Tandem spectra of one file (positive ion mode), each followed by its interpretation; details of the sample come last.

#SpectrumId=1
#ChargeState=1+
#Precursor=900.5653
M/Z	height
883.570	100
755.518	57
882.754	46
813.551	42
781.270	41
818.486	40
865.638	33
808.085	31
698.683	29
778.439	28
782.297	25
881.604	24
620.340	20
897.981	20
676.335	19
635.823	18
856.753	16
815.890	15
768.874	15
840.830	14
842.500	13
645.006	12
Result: Ion formula probably C47H83NO13P+. Another ion of the same compound would help confirm this. Some main peaks are unassigned, so the spectrum may be mixed. RT 889 s.

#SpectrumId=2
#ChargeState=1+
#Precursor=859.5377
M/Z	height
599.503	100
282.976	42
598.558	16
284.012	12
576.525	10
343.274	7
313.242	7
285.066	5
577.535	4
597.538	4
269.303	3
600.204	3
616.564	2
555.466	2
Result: Ion formula probably C45H80O13P+. RT 910 s.

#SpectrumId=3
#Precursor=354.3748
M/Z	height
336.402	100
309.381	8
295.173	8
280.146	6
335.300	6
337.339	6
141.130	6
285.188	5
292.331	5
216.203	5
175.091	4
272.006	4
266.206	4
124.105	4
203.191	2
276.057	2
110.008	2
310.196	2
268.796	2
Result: Ion formula probably C23H48NO+. A better scan would help confirm this. Some main peaks are unassigned, so the spectrum may be mixed. RT 904 s.

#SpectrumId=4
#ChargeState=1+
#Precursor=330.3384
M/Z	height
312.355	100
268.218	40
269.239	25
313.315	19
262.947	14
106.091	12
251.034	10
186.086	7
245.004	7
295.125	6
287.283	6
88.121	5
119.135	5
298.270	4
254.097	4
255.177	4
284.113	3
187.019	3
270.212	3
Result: Ion formula probably C20H44NO2+. Some main peaks are unassigned, so the spectrum may be mixed. RT 918 s.

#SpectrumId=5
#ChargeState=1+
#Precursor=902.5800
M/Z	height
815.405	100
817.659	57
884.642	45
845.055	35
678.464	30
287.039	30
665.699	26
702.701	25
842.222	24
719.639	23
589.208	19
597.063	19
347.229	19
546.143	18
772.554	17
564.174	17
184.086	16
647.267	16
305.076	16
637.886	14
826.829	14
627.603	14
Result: Ion formula probably C47H85NO13P+. Some main peaks are unassigned, so the spectrum may be mixed. RT 915 s.

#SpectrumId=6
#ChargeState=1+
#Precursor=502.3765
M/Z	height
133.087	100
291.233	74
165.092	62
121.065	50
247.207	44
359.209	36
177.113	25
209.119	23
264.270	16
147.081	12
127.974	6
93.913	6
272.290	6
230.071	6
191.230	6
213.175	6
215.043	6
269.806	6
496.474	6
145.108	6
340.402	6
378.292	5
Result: Fragments: 359.209 C18H31O7+, 247.207 C17H27O+, 165.092 C10H13O2+, 121.065 C8H9O+. Tentatively CCCCCCCCCc1ccc(OCCOCCOCCOCCOCCOCCO)cc1 or a related isomer (C27H48O7, [M+NH4]+). Class: Benzene and substituted derivatives. Estimated probability 0.51. RT 884 s.
Structure candidates for C27H48O7 [M+NH4]+, most likely first: CCCCCCCCCc1ccc(OCCOCCOCCOCCOCCOCCO)cc1 0.37; CCCCCCC(C)(C)c1ccc(OCCOCCOCCOCCOCCOCCO)cc1 0.29; CCC(C)CCC(CC)c1ccc(OCCOCCOCCOCCOCCOCCO)cc1 0.04; something else 0.30

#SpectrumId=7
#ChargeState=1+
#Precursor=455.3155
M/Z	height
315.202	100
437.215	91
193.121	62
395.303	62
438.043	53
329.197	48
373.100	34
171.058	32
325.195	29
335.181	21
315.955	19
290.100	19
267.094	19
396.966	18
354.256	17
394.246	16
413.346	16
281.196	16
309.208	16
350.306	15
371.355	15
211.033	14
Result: Ion formula probably C27H44NaO4+. Another ion of the same compound would help confirm this. Some main peaks are unassigned, so the spectrum may be mixed. RT 882 s.

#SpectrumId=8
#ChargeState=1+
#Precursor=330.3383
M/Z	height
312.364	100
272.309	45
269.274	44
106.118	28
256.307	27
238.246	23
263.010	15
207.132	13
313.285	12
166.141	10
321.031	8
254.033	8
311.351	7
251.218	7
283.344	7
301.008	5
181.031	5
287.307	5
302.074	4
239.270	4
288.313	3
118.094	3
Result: Ion formula probably C20H44NO2+. Some main peaks are unassigned, so the spectrum may be mixed. RT 898 s.

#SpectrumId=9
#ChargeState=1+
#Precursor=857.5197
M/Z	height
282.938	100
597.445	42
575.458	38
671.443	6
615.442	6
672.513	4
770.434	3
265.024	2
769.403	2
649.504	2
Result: Ion formula probably C43H79NaO13P+. A better scan would help confirm this. Some main peaks are unassigned, so the spectrum may be mixed. RT 902 s.

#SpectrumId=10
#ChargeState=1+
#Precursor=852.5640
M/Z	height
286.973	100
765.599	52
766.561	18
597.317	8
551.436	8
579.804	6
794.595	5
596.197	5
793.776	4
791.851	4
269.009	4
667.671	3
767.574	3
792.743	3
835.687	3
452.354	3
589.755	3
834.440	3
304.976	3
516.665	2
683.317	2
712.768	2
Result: Ion formula probably C43H83NO13P+. Another ion of the same compound would help confirm this. RT 899 s.

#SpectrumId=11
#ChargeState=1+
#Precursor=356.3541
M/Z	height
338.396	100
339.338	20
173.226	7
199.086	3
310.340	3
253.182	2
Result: Ion formula C22H46NO2+; adduct and structure open. Some main peaks are unassigned, so the spectrum may be mixed. RT 906 s.

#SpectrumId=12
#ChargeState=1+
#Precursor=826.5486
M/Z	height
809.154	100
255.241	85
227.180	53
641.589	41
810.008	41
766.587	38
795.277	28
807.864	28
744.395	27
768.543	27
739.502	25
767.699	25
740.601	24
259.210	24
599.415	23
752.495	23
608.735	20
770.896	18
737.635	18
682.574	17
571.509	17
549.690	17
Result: Ion formula probably C41H81NO13P+. Another ion of the same compound would help confirm this. Some main peaks are unassigned, so the spectrum may be mixed. RT 896 s.

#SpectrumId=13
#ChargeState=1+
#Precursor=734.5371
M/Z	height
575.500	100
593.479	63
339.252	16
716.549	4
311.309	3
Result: Ion formula probably C39H77NO9P+. RT 888 s.

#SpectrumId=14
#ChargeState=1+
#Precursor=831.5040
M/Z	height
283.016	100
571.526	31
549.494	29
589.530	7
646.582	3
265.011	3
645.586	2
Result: Ion formula C41H77NaO13P+; adduct and structure open. A better scan would help confirm this. RT 889 s.

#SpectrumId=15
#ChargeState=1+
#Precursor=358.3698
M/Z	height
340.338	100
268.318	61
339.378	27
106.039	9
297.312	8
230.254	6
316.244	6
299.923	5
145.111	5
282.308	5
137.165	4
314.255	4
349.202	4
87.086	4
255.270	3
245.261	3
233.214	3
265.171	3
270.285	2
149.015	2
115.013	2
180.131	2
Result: Ion formula probably C22H48NO2+. RT 921 s.

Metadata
Species: Homo sapiens
MS platform: LTQ Orbitrap Velos
Preparation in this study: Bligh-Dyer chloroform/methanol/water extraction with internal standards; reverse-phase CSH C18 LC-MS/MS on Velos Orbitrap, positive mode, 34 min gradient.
Sample metadata: material: cells; strain: HEK293T; treatment: viral protein NSP9 plasmid; time: 48 h
Study: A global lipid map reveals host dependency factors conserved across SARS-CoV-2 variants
